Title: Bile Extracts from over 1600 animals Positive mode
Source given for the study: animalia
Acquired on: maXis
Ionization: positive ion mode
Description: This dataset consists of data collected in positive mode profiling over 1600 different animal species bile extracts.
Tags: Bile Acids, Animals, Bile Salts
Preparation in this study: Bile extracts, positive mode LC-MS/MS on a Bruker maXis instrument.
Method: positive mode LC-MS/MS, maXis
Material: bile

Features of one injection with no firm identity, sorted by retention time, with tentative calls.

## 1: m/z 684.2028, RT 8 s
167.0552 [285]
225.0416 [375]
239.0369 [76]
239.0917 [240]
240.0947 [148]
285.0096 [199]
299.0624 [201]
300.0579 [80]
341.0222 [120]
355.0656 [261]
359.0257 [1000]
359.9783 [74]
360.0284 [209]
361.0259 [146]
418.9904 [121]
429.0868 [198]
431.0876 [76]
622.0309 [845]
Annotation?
Likely siloxane background ion. A better scan would help confirm this.

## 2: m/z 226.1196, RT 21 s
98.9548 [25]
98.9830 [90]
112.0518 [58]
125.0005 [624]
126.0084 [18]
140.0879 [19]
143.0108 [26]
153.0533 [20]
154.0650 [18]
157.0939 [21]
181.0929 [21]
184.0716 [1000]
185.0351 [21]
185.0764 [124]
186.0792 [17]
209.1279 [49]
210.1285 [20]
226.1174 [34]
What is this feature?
Ion formula probably C8H21NO4P+. The call may need more than this one scan.

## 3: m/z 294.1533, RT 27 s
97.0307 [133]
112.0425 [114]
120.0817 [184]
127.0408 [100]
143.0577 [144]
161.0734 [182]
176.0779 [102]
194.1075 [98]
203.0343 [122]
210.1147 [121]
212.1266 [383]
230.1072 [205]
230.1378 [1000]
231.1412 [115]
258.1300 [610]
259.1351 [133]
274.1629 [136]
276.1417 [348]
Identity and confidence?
Precursor loses CH2O2 + H2O to 230.1378. Tentatively CC(C)CC(NC(C=O)C(O)C(O)C(O)CO)C(=O)O or a related isomer (C12H23NO7, [M+H]+).
